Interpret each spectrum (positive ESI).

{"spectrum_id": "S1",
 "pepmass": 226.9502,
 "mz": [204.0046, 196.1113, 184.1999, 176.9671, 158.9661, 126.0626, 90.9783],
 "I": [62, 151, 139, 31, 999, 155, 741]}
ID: Likely salt cluster ion: C3HO4F3Na3+. A better scan would help confirm this. Eluted at 9.1 min.

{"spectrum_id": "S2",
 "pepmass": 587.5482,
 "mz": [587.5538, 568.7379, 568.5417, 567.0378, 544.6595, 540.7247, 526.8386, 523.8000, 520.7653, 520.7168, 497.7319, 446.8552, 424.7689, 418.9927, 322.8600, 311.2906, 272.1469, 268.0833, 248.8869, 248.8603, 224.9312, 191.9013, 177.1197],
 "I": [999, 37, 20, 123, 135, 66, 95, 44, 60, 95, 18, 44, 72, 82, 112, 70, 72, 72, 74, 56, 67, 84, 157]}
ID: Composition C36H72N2NaO2+; not identified further. This ion alone may not settle the call. Eluted at 8.9 min.

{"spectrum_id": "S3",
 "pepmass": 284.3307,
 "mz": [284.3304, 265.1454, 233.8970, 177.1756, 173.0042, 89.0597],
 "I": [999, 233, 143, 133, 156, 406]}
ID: Ion formula probably C19H42N+. Eluted at 9.0 min.

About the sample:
Organism or sample type: Homo sapiens
Mass spectrometer: maXis
Study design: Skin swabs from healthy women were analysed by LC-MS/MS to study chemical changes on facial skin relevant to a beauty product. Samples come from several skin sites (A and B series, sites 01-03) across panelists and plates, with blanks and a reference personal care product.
Method: C18 reverse phase, ESI positive, maXis
Clinical group: healthy
Extract: ethanol-water 1:1
Material: facial skin swab
Project: Shiseido skin samples
MassIVE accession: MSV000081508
